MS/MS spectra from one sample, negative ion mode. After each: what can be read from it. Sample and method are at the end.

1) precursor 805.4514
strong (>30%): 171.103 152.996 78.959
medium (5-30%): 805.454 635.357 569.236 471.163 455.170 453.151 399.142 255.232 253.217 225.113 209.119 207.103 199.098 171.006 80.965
Fragments with one fitting formula: 171.103 C9H15O3-. No confident formula. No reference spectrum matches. Energy setting: 27.5.

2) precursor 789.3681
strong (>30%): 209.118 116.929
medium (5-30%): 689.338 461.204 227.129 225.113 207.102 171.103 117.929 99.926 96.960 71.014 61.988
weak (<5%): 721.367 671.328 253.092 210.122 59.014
Fragments with one fitting formula: 171.103 C9H15O3-, 71.014 C3H3O2-. No confident formula. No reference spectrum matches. Energy setting: 27.5.

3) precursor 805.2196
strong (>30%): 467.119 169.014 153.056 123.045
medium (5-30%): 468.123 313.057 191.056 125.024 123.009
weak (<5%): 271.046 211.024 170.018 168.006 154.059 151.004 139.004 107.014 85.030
Best ion formula, uncertain: C37H41O20-. Energy setting: 27.5.
Fragment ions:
- 123.045 C7H7O2-
- 125.024 C6H5O3-
- 153.056 C8H9O3-
- 169.014 C7H5O5-
- 191.056 C7H11O6-
- 271.046 C11H11O8-
- 313.057 C13H13O9-
- 467.119 C21H23O12-

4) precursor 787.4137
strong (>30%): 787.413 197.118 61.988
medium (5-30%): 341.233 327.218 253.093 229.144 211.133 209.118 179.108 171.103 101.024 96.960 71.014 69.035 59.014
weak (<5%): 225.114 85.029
Fragments with one fitting formula: 171.103 C9H15O3-, 101.024 C4H5O3-, 71.014 C3H3O2-, 69.035 C4H5O-, 59.014 C2H3O2-. No confident formula. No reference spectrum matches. Energy setting: 27.5.

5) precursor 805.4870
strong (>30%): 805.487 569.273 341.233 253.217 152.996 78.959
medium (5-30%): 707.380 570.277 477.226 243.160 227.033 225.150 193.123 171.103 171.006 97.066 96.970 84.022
Likely the lipid PI 32:2 (C41H75O13P, [M-H]-). Energy setting: 27.5.
Fragment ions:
- 78.959 O3P-
- 96.970 H2O4P-
- 97.066 C6H9O-
- 152.996 C3H6O5P-
- 171.006 C3H8O6P-
- 171.103 C9H15O3-
- 193.123 C12H17O2-
- 225.150 C13H21O3-
- 227.033 C6H12O7P-
- 243.160 C13H23O4-
- 253.217 C16H29O2-
- 341.233 C19H33O5-
- 477.226 C22H38O9P-
- 569.273 C25H46O12P-
- 707.380 C34H60O13P- (C7H14 lost)
- 805.487 precursor

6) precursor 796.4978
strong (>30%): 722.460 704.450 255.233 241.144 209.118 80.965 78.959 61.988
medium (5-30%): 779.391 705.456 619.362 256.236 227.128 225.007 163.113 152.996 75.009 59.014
Fragments with one fitting formula: 163.113 C11H15O-, 75.009 C2H3O3-, 59.014 C2H3O2-. No confident formula. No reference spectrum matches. Energy setting: 27.5.

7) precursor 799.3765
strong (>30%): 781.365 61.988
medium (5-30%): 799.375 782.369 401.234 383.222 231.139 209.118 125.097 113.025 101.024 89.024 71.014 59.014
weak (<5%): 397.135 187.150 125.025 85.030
Precursor loses H2O to 781.365. Fragments with one fitting formula: 125.097 C8H13O-, 113.025 C5H5O3-, 101.024 C4H5O3-, 89.024 C3H5O3-, 71.014 C3H3O2-, 59.014 C2H3O2-. No confident formula. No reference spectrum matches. Energy setting: 27.5.

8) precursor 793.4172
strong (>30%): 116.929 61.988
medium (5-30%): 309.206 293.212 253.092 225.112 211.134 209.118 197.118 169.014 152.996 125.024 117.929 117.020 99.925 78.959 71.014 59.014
Fragments with one fitting formula: 125.024 C6H5O3-, 117.020 C4H5O4-, 71.014 C3H3O2-, 59.014 C2H3O2-. No confident formula. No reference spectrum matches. Energy setting: 27.5.

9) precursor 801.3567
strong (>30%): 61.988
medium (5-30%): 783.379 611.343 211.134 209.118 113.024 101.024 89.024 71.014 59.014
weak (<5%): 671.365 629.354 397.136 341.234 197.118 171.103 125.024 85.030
Fragments with one fitting formula: 113.024 C5H5O3-, 101.024 C4H5O3-, 89.024 C3H5O3-, 71.014 C3H3O2-, 59.014 C2H3O2-. No confident formula. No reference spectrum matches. Energy setting: 27.5.

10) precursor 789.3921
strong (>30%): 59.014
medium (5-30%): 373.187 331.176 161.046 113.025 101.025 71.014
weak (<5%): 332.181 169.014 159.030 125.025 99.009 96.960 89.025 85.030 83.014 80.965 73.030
Fragments with one fitting formula: 113.025 C5H5O3-, 101.025 C4H5O3-, 71.014 C3H3O2-, 59.014 C2H3O2-. No confident formula. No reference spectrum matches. Energy setting: 27.5.

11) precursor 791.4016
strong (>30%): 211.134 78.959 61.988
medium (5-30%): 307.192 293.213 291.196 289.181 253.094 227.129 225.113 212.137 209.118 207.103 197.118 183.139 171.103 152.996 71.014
Fragments with one fitting formula: 171.103 C9H15O3-, 71.014 C3H3O2-. No confident formula. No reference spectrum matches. Energy setting: 27.5.

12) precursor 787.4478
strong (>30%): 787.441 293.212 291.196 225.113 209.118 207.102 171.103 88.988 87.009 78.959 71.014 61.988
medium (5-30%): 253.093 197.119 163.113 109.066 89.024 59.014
Fragments with one fitting formula: 171.103 C9H15O3-, 163.113 C11H15O-, 109.066 C7H9O-, 89.024 C3H5O3-, 87.009 C3H3O3-, 71.014 C3H3O2-, 59.014 C2H3O2-. Often a marker: 89.024 (lactate); isomers are possible. No confident formula. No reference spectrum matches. Energy setting: 27.5.

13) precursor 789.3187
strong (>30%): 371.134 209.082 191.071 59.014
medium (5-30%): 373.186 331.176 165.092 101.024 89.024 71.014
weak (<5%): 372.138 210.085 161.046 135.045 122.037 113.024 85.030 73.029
Best ion formula, uncertain: C36H53O19-. Energy setting: 27.5.
Fragment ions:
- 59.014 C2H3O2-
- 71.014 C3H3O2-
- 89.024 C3H5O3-
- 101.024 C4H5O3-
- 113.024 C5H5O3-
- 135.045 C8H7O2-
- 165.092 C10H13O2-
- 191.071 C11H11O3-
- 209.082 C11H13O4-
- 331.176 C16H27O7-
- 371.134 C17H23O9-
- 373.186 C18H29O8-

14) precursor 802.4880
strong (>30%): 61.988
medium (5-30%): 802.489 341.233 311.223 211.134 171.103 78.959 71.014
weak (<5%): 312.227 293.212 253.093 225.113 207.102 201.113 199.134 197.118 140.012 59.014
Fragments with one fitting formula: 171.103 C9H15O3-, 71.014 C3H3O2-. No confident formula. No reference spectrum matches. Energy setting: 27.5.

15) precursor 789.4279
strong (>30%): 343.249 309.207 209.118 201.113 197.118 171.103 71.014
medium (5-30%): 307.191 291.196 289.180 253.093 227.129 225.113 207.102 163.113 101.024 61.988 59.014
Likely formula C39H66O16 ([M-H]-, ion C39H65O16-). Energy setting: 27.5.
Fragment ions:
- 59.014 C2H3O2-
- 71.014 C3H3O2-
- 101.024 C4H5O3-
- 163.113 C11H15O-
- 171.103 C9H15O3-
- 197.118 C11H17O3-
- 201.113 C10H17O4-
- 207.102 C12H15O3-
- 209.118 C12H17O3-
- 225.113 C12H17O4-
- 227.129 C12H19O4-
- 253.093 C9H17O8-
- 291.196 C18H27O3-
- 309.207 C18H29O4-
- 343.249 C19H35O5-

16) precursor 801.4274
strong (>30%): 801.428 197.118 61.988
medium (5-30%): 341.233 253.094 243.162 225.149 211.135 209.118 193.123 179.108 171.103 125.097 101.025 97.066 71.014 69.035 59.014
Fragments with one fitting formula: 171.103 C9H15O3-, 125.097 C8H13O-, 101.025 C4H5O3-, 97.066 C6H9O-, 71.014 C3H3O2-, 69.035 C4H5O-, 59.014 C2H3O2-. No confident formula. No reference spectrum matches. Energy setting: 27.5.

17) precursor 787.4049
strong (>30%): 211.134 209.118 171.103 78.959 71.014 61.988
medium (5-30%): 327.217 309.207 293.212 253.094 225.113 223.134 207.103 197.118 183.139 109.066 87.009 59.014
Fragments with one fitting formula: 171.103 C9H15O3-, 109.066 C7H9O-, 87.009 C3H3O3-, 71.014 C3H3O2-, 59.014 C2H3O2-. No confident formula. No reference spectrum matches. Energy setting: 27.5.

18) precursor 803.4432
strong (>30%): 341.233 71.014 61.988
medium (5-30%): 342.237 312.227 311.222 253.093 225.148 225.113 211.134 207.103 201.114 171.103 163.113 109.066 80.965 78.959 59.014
Fragments with one fitting formula: 171.103 C9H15O3-, 163.113 C11H15O-, 109.066 C7H9O-, 71.014 C3H3O2-, 59.014 C2H3O2-. No confident formula. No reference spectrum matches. Energy setting: 27.5.

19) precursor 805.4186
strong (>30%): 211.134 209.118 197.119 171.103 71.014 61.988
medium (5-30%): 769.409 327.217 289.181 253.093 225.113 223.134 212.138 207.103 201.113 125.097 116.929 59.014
Fragments with one fitting formula: 171.103 C9H15O3-, 125.097 C8H13O-, 71.014 C3H3O2-, 59.014 C2H3O2-. No confident formula. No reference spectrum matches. Energy setting: 27.5.

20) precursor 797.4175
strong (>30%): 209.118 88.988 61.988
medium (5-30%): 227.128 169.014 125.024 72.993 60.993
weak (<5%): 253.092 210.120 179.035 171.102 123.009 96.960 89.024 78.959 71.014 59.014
Fragments with one fitting formula: 125.024 C6H5O3-, 72.993 C2HO3-. No confident formula. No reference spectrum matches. Energy setting: 27.5.

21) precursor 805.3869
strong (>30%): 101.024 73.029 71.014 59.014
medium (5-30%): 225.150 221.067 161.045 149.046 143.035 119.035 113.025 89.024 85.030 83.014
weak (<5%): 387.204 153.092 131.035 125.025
Best ion formula, uncertain: C38H61O18-. Energy setting: 27.5.
Fragment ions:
- 59.014 C2H3O2-
- 71.014 C3H3O2-
- 73.029 C3H5O2-
- 83.014 C4H3O2-
- 85.030 C4H5O2-
- 89.024 C3H5O3-
- 101.024 C4H5O3-
- 113.025 C5H5O3-
- 119.035 C4H7O4-
- 125.025 C6H5O3-
- 131.035 C5H7O4-
- 143.035 C6H7O4-
- 149.046 C5H9O5-
- 153.092 C9H13O2-
- 161.045 C6H9O5-
- 221.067 C8H13O7-
- 225.150 C13H21O3-

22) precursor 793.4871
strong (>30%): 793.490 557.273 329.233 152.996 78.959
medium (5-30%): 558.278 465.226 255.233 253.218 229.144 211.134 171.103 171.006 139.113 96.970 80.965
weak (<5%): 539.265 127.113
Best ion formula, uncertain: C40H74O13P-. Energy setting: 27.5.
Fragment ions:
- 78.959 O3P-
- 96.970 H2O4P-
- 127.113 C8H15O-
- 139.113 C9H15O-
- 152.996 C3H6O5P-
- 171.006 C3H8O6P-
- 171.103 C9H15O3-
- 211.134 C12H19O3-
- 229.144 C12H21O4-
- 253.218 C16H29O2-
- 255.233 C16H31O2-
- 329.233 C18H33O5-
- 465.226 C21H38O9P-
- 539.265 C24H44O11P-
- 557.273 C24H46O12P-
- 793.490 precursor

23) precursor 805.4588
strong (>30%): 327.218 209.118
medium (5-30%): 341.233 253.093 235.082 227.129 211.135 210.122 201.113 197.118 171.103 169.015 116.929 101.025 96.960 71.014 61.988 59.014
Best ion formula, uncertain: C40H69O16-. Energy setting: 27.5.
Fragment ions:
- 59.014 C2H3O2-
- 71.014 C3H3O2-
- 101.025 C4H5O3-
- 169.015 C7H5O5-
- 171.103 C9H15O3-
- 197.118 C11H17O3-
- 201.113 C10H17O4-
- 209.118 C12H17O3-
- 211.135 C12H19O3-
- 227.129 C12H19O4-
- 235.082 C9H15O7-
- 253.093 C9H17O8-
- 327.218 C18H31O5-
- 341.233 C19H33O5-

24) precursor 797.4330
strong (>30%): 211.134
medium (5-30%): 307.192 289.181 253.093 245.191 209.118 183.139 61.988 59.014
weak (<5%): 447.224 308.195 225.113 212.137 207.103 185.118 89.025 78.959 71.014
Best ion formula, uncertain: C41H65O15-. Energy setting: 27.5.
Fragment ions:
- 59.014 C2H3O2-
- 183.139 C11H19O2-
- 209.118 C12H17O3-
- 211.134 C12H19O3-
- 245.191 C17H25O-
- 253.093 C9H17O8-
- 289.181 C18H25O3-
- 307.192 C18H27O4-

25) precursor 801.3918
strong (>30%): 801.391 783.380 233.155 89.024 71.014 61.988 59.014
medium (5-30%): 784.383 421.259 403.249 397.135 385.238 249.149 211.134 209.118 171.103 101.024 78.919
Best ion formula, uncertain: C39H61O17-. Energy setting: 27.5.
Fragment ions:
- 59.014 C2H3O2-
- 71.014 C3H3O2-
- 89.024 C3H5O3-
- 101.024 C4H5O3-
- 171.103 C9H15O3-
- 209.118 C12H17O3-
- 211.134 C12H19O3-
- 233.155 C15H21O2-
- 249.149 C15H21O3-
- 385.238 C24H33O4-
- 397.135 C15H25O12-
- 403.249 C24H35O5-
- 421.259 C24H37O6-
- 783.380 C39H59O16- (H2O lost)
- 801.391 precursor

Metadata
Source given for the study: Toxicodendron succedaneum
MS platform: Q Exactive
Data set: Reference metabolome of Toxicodendron succedaneum, several tissues, redundant spectra removed
